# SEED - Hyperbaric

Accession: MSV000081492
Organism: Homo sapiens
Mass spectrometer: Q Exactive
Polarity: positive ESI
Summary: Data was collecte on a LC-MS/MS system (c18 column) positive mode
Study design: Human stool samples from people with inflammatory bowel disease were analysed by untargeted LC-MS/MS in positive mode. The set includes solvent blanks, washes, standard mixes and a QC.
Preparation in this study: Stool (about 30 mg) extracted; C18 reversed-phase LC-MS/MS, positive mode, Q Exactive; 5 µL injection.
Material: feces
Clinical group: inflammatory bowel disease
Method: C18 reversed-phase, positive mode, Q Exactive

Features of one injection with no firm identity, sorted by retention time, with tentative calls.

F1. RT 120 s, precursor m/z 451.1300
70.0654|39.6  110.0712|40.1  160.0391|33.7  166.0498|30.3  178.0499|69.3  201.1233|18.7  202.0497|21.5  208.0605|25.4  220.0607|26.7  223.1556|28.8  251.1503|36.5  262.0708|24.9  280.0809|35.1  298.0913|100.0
Fragments with one fitting formula: 110.0712 C5H8N3+, 70.0654 C4H8N+. Possible markers: 110.0712 (histidine immonium), 70.0654 (proline immonium). Candidate ion formulas, none certain: C15H23N4O12+ 0.49.

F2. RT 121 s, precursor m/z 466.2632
70.0643|27.5(C4H8N+)  86.0951|6.1  110.0697|10.8(C3H9N3Na+)  120.0807|12.0(C8H10N+)  209.1397|7.8(C10H17N4O+)  217.1343|5.2(C13H17N2O+)  223.1552|9.4(C11H19N4O+)  237.1349|5.5(C11H17N4O2+)  251.1501|5.1  264.1678|4.8  310.1728|7.9  367.1952|93.1(C15H28N4NaO5+ (loss of C5H9NO))  368.1980|8.3  466.2648|100.0(precursor)
Ion C20H37N5NaO6+, likely [M+Na]+ of C20H37N5O6; structure open.

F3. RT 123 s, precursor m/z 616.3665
70.0654|4.9(C4H8N+)  72.0810|10.1(C4H10N+)  84.0808|100.0(C5H10N+)  101.1073|10.5(C5H13N2+)  129.1022|76.5(C6H13N2O+)  132.1017|6.0(C6H14NO2+)  155.1179|16.6(C8H15N2O+)  183.1490|11.7(C10H19N2O+)  187.0713|10.3(C7H11N2O4+)  203.1389|8.3(C9H19N2O3+)  258.1081|6.1(C10H16N3O5+)  299.2067|4.8  414.2348|5.1(C18H32N5O6+)  616.3661|16.8(precursor)
Tentative composition C27H50N7O9+.

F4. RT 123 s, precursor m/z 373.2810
72.0810|3.4  84.0808|68.4(C5H10N+)  86.0965|17.5(C5H12N+)  101.1073|7.1(C5H13N2+)  129.1022|100.0(C6H13N2O+)  130.1058|3.1  197.1647|8.4(C11H21N2O+)  224.1758|4.1(C12H22N3O+)  242.1863|7.9(C12H24N3O2+)  245.1857|4.4(C12H25N2O3+)  373.2810|24.1(precursor)
[M+H]+ of C18H36N4O4; a weak lead is Leu-Lys-Leu, CC(C)CC(N)C(=O)NC(CCCCN)C(=O)NC(CC(C)C)C(=O)O or something close to it. Class: Polypeptides.

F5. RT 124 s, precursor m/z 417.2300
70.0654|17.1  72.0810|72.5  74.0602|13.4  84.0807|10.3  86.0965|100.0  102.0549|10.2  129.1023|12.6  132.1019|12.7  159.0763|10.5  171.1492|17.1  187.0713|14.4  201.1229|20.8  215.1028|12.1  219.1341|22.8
Fragments with one fitting formula: 171.1492 C9H19N2O+, 159.0763 C6H11N2O3+, 132.1019 C6H14NO2+, 129.1023 C6H13N2O+, 102.0549 C4H8NO2+, 86.0965 C5H12N+, 84.0807 C5H10N+, 74.0602 C3H8NO+, 72.0810 C4H10N+, 70.0654 C4H8N+. Possible markers: 86.0965 (leucine or isoleucine immonium), 70.0654 (proline immonium).

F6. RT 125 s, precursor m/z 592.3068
70.0654|13.2(C4H8N+)  72.0810|3.2(C4H10N+)  84.0808|7.0(C5H10N+)  86.0965|5.8(C5H12N+)  129.1022|24.3(C6H13N2O+)  130.1054|3.3  279.1414|8.8(C8H19N6O5+)  325.1476|10.1  337.1488|3.2(C13H22N4NaO5+)  350.1797|29.4  396.1857|25.0  493.2379|55.6(C20H34N6NaO7+ (loss of C5H9NO))  494.2408|7.5  592.3063|100.0(precursor)
Tentative composition C25H43N7NaO8+.

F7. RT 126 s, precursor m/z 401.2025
70.0654|18.5(C4H8N+)  72.0810|10.6(C4H10N+)  84.0445|4.2(C4H6NO+)  84.0809|7.1(C5H10N+)  86.0965|100.0(C5H12N+)  116.0704|5.7(C5H10NO2+)  129.1022|7.1(C6H13N2O+)  132.1019|50.2(C6H14NO2+)  157.1337|4.8(C8H17N2O+)  185.1648|5.6(C10H21N2O+)  203.1391|17.1(C9H19N2O3+)  224.1031|7.5(C10H14N3O3+)  225.1711|5.1(C11H21N4O+)  288.2024|4.6
Tentative composition C17H29N4O7+.

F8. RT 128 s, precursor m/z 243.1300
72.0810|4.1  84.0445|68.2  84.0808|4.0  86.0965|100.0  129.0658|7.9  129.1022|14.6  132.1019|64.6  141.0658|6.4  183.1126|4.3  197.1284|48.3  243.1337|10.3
Fragments with one fitting formula: 132.1019 C6H14NO2+, 129.1022 C6H13N2O+, 86.0965 C5H12N+. Possible markers: 86.0965 (leucine or isoleucine immonium).

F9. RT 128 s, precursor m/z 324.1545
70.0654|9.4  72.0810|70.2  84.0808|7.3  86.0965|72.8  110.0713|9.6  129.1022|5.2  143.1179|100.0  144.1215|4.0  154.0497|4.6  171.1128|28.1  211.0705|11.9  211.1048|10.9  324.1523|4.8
Fragments with one fitting formula: 171.1128 C8H15N2O2+, 143.1179 C7H15N2O+, 129.1022 C6H13N2O+, 110.0713 C5H8N3+, 86.0965 C5H12N+, 84.0808 C5H10N+, 72.0810 C4H10N+, 70.0654 C4H8N+. Possible markers: 86.0965 (leucine or isoleucine immonium). Candidate ion formulas, none certain: C15H22N3O5+ 0.17.

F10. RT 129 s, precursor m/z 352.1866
70.0654|7.2(C4H8N+)  72.0810|4.9(C4H10N+)  84.0808|6.8(C5H10N+)  86.0965|59.4(C5H12N+)  129.1022|13.3(C6H13N2O+)  136.0757|29.2(C8H10NO+)  143.1179|100.0(C7H15N2O+)  144.1217|4.0  165.0546|23.0(C9H9O3+)  171.1128|18.6(C8H15N2O2+)  182.0812|37.8(C9H12NO3+)  352.1905|15.9(precursor)
[M+H]+ of C17H25N3O5; a weak lead is Gly-Ile-Tyr, CCC(C)C(NC(=O)CN)C(=O)NC(Cc1ccc(O)cc1)C(=O)O or something close to it.
Candidates for C17H25N3O5 [M+H]+, with the chance of each: Gly-Leu-Tyr, CC(C)CC(NC(=O)CN)C(=O)NC(Cc1ccc(O)cc1)C(=O)O 0.07 | Gly-Ile-Tyr, CCC(C)C(NC(=O)CN)C(=O)NC(Cc1ccc(O)cc1)C(=O)O 0.06 | Ile-Gly-Tyr, CCC(C)C(N)C(=O)NCC(=O)NC(Cc1ccc(O)cc1)C(=O)O 0.06 | Leu-Gly-Tyr, CC(C)CC(N)C(=O)NCC(=O)NC(Cc1ccc(O)cc1)C(=O)O 0.05 | not listed 0.76

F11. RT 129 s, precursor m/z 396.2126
70.0654|14.6(C4H8N+)  74.0602|6.4(C3H8NO+)  84.0808|11.1(C5H10N+)  86.0965|19.6(C5H12N+)  101.0709|14.9(C4H9N2O+)  116.0705|4.8(C5H10NO2+)  129.1022|10.0(C6H13N2O+)  136.0756|4.6(C8H10NO+)  142.1226|3.7  143.1178|7.1(C7H15N2O+)  182.0812|7.0(C9H12NO3+)  187.1440|100.0(C9H19N2O2+)  188.1476|5.6  215.1391|21.1(C10H19N2O3+)
Ion C19H30N3O6+, likely [M+H]+ of C19H29N3O6; structure open. Class: Polypeptides.
Candidates for C19H29N3O6 [M+H]+, with the chance of each: Thr-Leu-Tyr, CC(C)CC(NC(=O)C(N)C(C)O)C(=O)NC(Cc1ccc(O)cc1)C(=O)O 0.27 | Thr-Ile-Tyr, CCC(C)C(NC(=O)C(N)C(C)O)C(=O)NC(Cc1ccc(O)cc1)C(=O)O 0.11 | not listed 0.62

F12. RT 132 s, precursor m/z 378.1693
70.0654|14.9(C4H8N+)  84.0809|5.5(C5H10N+)  86.0965|37.4(C5H12N+)  88.0393|4.3(C3H6NO2+)  104.0528|10.1(C4H10NS+)  129.1021|4.1(C6H13N2O+)  133.0318|6.7(C5H9O2S+)  141.1022|7.2(C7H13N2O+)  150.0584|22.5(C5H12NO2S+)  156.1021|6.7(C8H14NO2+)  183.1129|9.4(C9H15N2O2+)  201.1234|100.0(C9H17N2O3+)  202.1267|5.9  229.1184|13.8(C10H17N2O4+)
[M+H]+ of C15H27N3O6S; a weak lead is Asp-Leu-Met, CSCCC(NC(=O)C(CC(C)C)NC(=O)C(N)CC(=O)O)C(=O)O or something close to it. Class: Polypeptides.
Candidates for C15H27N3O6S [M+H]+, with the chance of each: Asp-Leu-Met, CSCCC(NC(=O)C(CC(C)C)NC(=O)C(N)CC(=O)O)C(=O)O 0.18 | Asp-Ile-Met, CCC(C)C(NC(=O)C(N)CC(=O)O)C(=O)NC(CCSC)C(=O)O 0.05 | not listed 0.77

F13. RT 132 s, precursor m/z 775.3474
70.0654|80.6(C4H8N+)  74.0602|5.8(C3H8NO+)  86.0965|100.0(C5H12N+)  127.0502|6.3(C5H7N2O2+)  171.0762|10.7(C7H11N2O3+)  185.0921|13.3(C8H13N2O3+)  201.1236|6.8(C9H17N2O3+)  205.0819|7.6(C7H13N2O5+)  213.0871|28.6(C9H13N2O4+)  286.1389|5.6(C12H20N3O5+)  302.1339|97.3(C12H20N3O6+)  303.1374|6.4  403.1815|7.5  456.2079|7.6
Ion C31H51N8O15+, likely [M+H]+ of C31H50N8O15; structure open.

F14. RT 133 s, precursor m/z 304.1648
72.0810|39.6(C4H10N+)  86.0965|5.0(C5H12N+)  116.0706|9.3(C5H10NO2+)  130.0651|18.2(C9H8N+)  132.0807|30.5(C9H10N+)  144.0808|42.3(C10H10N+)  159.0917|100.0(C10H11N2+)  160.0950|5.1  170.0600|22.2(C11H8NO+)  188.0705|22.7(C11H10NO2+)  205.0972|12.9(C11H13N2O2+ (loss of C5H9NO))  259.1437|6.4(C15H19N2O2+ (loss of CH3NO))  287.1384|52.1(C16H19N2O3+ (loss of NH3))  304.1648|6.2(precursor)
Likely Val-trp, CC(C)C(N)C(=O)NC(Cc1c[nH]c2ccccc12)C(=O)O or a close isomer (C16H21N3O3, [M+H]+). Class: Carboxylic acids and derivatives.
Candidates for C16H21N3O3 [M+H]+, with the chance of each: Val-trp, CC(C)C(N)C(=O)NC(Cc1c[nH]c2ccccc12)C(=O)O 0.74 | tryptophylvaline, CC(C)C(NC(=O)C(N)Cc1c[nH]c2ccccc12)C(=O)O 0.04 | 2-(2-aminopentanoylamino)-3-(1H-indol-3-yl)propanoic acid, CCCC(N)C(=O)NC(Cc1c[nH]c2ccccc12)C(=O)O 0.03 | not listed 0.19

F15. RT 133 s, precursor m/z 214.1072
69.0702|31.2(C5H9+)  70.0654|17.2(C4H8N+)  72.0810|20.3(C4H10N+)  84.0808|13.8(C5H10N+)  84.9597|7.2  86.0965|100.0(C5H12N+)  88.0757|7.2(C4H10NO+)  100.0393|83.4(C4H6NO2+)  101.0232|12.0(C4H5O3+)  115.0753|7.5(C6H11O2+ (loss of C4H5NO2))  120.0809|6.4(C8H10N+ (loss of C2H6O4))  145.1331|9.6  168.1020|34.5(C9H14NO2+ (loss of CH2O2))  186.1124|10.6(C9H16NO3+ (loss of CO))
Ion C10H16NO4+, likely [M+H]+ of C10H15NO4; structure open. Class: Carboxylic acids and derivatives.
Candidates, with the chance of each: 2-(2,5-dihydroxypyrrol-1-yl)-3-methylpentanoic acid, CCC(C)C(C(=O)O)n1c(O)ccc1O as [M+H]+ 0.09 | 2-(3-carboxypropanoylamino)-3-methylpentanoic acid, CCC(C)C(NC(=O)CCC(=O)O)C(=O)O as [M+H-H2O]+ 0.06 | not listed 0.85

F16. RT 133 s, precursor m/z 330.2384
70.0654|28.4(C4H8N+)  72.0810|54.2(C4H10N+)  74.0603|10.0(C3H8NO+)  84.0445|4.5(C4H6NO+)  84.0809|9.9(C5H10N+)  86.0965|100.0(C5H12N+)  110.0713|16.3(C5H8N3+)  118.0862|6.8(C5H12NO2+)  129.1022|6.4(C6H13N2O+)  185.1648|83.4(C10H21N2O+)  186.1684|5.2  189.1186|4.0  213.1598|27.9(C11H21N2O2+)  231.1706|8.6(C11H23N2O3+ (loss of C5H9NO))
Ion C16H32N3O4+, likely [M+H]+ of C16H31N3O4; structure open.
Candidates for C16H31N3O4 [M+H]+, with the chance of each: Leu-Val-Val, CC(C)CC(N)C(=O)NC(C(=O)NC(C(=O)O)C(C)C)C(C)C 0.11 | Ile-Val-Val, CCC(C)C(N)C(=O)NC(C(=O)NC(C(=O)O)C(C)C)C(C)C 0.05 | Val-Ile-Val, CCC(C)C(NC(=O)C(N)C(C)C)C(=O)NC(C(=O)O)C(C)C 0.05 | Val-Leu-Val, CC(C)CC(NC(=O)C(N)C(C)C)C(=O)NC(C(=O)O)C(C)C 0.03 | not listed 0.76

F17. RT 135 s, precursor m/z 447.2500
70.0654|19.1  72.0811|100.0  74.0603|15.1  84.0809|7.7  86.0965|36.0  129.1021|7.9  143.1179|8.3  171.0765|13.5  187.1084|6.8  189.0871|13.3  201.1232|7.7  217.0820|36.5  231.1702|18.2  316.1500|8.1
Fragments with one fitting formula: 171.0765 C7H11N2O3+, 143.1179 C7H15N2O+, 86.0965 C5H12N+, 84.0809 C5H10N+, 74.0603 C3H8NO+, 72.0811 C4H10N+, 70.0654 C4H8N+. Possible markers: 86.0965 (leucine or isoleucine immonium), 70.0654 (proline immonium). Candidate ion formulas, none certain: C24H35N2O6+ 0.16.

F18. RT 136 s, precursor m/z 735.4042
70.0654|60.4(C4H8N+)  72.0811|10.0(C4H10N+)  126.0549|12.5(C6H8NO2+)  141.1022|28.2(C7H13N2O+)  169.0972|42.8(C8H13N2O2+)  169.1336|8.7(C9H17N2O+)  195.1128|12.5(C10H15N2O2+)  199.1076|10.2(C9H15N2O3+)  266.1498|22.1(C13H20N3O3+)  274.1393|27.3(C11H20N3O5+)  337.2230|8.8  365.2185|13.7  371.1926|100.0  372.1958|8.6
Tentative composition C34H55N8O10+. Class: Polypeptides.

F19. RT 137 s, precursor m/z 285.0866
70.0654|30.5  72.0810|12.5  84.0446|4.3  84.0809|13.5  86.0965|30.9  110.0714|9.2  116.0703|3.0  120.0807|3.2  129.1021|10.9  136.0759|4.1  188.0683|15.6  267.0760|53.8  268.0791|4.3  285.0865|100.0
Tentative composition C15H13N2O4+. A better scan would help confirm this.

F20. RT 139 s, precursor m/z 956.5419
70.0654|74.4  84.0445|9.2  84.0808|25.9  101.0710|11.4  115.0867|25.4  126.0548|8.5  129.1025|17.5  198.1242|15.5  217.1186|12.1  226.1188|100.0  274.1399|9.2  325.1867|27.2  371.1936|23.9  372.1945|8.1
Fragments with one fitting formula: 129.1025 C6H13N2O+, 126.0548 C6H8NO2+, 115.0867 C5H11N2O+, 101.0710 C4H9N2O+, 84.0808 C5H10N+, 84.0445 C4H6NO+, 70.0654 C4H8N+. Possible markers: 84.0808 (lysine or pipecolate immonium), 70.0654 (proline immonium).

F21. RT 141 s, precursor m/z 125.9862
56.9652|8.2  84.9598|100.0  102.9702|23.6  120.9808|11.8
Likely calcium adduct ion: CaC3H4NO2+.

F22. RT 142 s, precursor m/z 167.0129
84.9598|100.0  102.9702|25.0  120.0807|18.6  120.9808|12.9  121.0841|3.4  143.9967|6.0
Likely calcium adduct ion: CaC5H7N2O2+.

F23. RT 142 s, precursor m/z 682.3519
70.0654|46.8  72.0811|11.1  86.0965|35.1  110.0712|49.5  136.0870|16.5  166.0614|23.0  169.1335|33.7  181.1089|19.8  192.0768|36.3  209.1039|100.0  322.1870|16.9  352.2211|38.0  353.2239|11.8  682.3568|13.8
Fragments with one fitting formula: 169.1335 C9H17N2O+, 136.0870 C7H10N3+, 110.0712 C5H8N3+, 86.0965 C5H12N+, 72.0811 C4H10N+, 70.0654 C4H8N+. Possible markers: 110.0712 (histidine immonium), 86.0965 (leucine or isoleucine immonium), 70.0654 (proline immonium).

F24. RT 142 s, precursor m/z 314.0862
70.0654|5.9(C4H8N+)  72.0810|3.8  84.0809|3.1  86.0965|5.7(C5H12N+)  131.0339|7.1(C5H7O4+)  148.0393|11.0(C8H6NO2+)  166.0499|100.0(C8H8NO3+)  167.0534|4.6  180.0654|5.0(C9H10NO3+)  314.0862|14.2(precursor)
[M+H]+ of C13H15NO8; a weak lead is CC(O)(CC(Nc1cc(C(=O)O)ccc1O)C(=O)O)C(=O)O or something close to it. Class: Carboxylic acids and derivatives.
Candidates for C13H15NO8 [M+H]+, with the chance of each: CC(O)(CC(Nc1cc(C(=O)O)ccc1O)C(=O)O)C(=O)O 0.31 | not listed 0.69

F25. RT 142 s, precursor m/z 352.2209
70.0654|35.0(C4H8N+)  72.0810|25.0(C4H10N+)  84.0809|10.8(C5H10N+)  86.0965|34.8(C5H12N+)  120.0112|6.6  120.0808|24.4(C8H10N+)  121.0842|7.9  129.1022|17.6(C6H13N2O+)  136.0757|40.9(C8H10NO+)  140.0682|16.0(C5H11NNaO2+)  193.0972|38.3(C10H13N2O2+)  252.1061|9.1  253.1520|47.8(C11H22N2NaO3+ (loss of C5H9NO))  352.2209|100.0(precursor)
Ion C16H31N3NaO4+, likely [M+Na]+ of C16H31N3O4; structure open.

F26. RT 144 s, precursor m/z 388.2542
87.0441|3.9  89.0597|100.0(C4H9O2+)  133.0858|55.3(C6H13O3+)  177.1121|14.5(C8H17O4+)  371.2275|11.6(C16H35O9+ (loss of NH3))
Tentatively Octaethylene glycol, OCCOCCOCCOCCOCCOCCOCCOCCO (C16H34O9, [M+NH4]+). Class: Organooxygen compounds.
Candidates for C16H34O9 [M+NH4]+, with the chance of each: Octaethylene glycol, OCCOCCOCCOCCOCCOCCOCCOCCO 0.52 | not listed 0.48

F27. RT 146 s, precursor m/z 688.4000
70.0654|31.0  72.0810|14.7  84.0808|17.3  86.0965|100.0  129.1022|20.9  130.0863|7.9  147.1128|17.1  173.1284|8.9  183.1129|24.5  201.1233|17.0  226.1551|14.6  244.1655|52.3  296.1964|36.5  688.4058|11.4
Fragments with one fitting formula: 173.1284 C8H17N2O2+, 147.1128 C6H15N2O2+, 130.0863 C6H12NO2+, 129.1022 C6H13N2O+, 86.0965 C5H12N+, 84.0808 C5H10N+, 72.0810 C4H10N+, 70.0654 C4H8N+. Possible markers: 86.0965 (leucine or isoleucine immonium), 84.0808 (lysine or pipecolate immonium), 70.0654 (proline immonium). Candidate ion formulas, none certain: C33H58N3O12+ 0.09.

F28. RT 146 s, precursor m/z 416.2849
70.0655|3.8  86.0965|4.5  87.0442|3.5  89.0597|100.0(C4H9O2+)  133.0859|79.8(C6H13O3+)  134.0892|3.1  177.1122|25.0(C8H17O4+)  221.1383|4.4(C10H21O5+)  283.1747|4.2(C12H27O7+)  327.2015|3.6  371.2278|38.7(C16H35O9+ (loss of C2H7N))  372.2317|3.6  416.2857|6.1(precursor)
Ion C18H42NO9+, likely [M+NH4]+ of C18H38O9; structure open. Class: Organooxygen compounds.
Candidates for C18H38O9 [M+NH4]+, with the chance of each: 3,6,9,12,15,18,21,24-octaoxahexacosan-1-ol, CCOCCOCCOCCOCCOCCOCCOCCOCCO 0.41 | not listed 0.59

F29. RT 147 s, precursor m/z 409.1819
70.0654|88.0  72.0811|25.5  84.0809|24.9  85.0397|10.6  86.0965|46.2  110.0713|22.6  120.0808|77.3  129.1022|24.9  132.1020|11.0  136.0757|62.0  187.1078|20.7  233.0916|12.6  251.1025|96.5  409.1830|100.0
Fragments with one fitting formula: 136.0757 C8H10NO+, 132.1020 C6H14NO2+, 129.1022 C6H13N2O+, 120.0808 C8H10N+, 110.0713 C5H8N3+, 86.0965 C5H12N+, 85.0397 C3H5N2O+, 84.0809 C5H10N+, 72.0811 C4H10N+, 70.0654 C4H8N+. Possible markers: 136.0757 (tyrosine immonium), 120.0808 (phenylalanine immonium), 110.0713 (histidine immonium).
